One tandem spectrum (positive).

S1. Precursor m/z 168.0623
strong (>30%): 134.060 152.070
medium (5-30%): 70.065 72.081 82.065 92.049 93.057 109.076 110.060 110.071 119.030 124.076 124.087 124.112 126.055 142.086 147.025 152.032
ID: Tentative composition C6H11NNaO3+. This ion alone may not settle the call. Much of the strong signal is not assigned to this ion. Retention 0.4 min.

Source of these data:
Source: Mus musculus
MS platform: Q Exactive
Run details: method: C8 reverse phase, positive ESI, Q Exactive Plus, ddMS2; material: stomach tissue; stomach position: middle; time: 89 days; health: uninfected
Data set: Mice GIMap Stomach Positive
Accession: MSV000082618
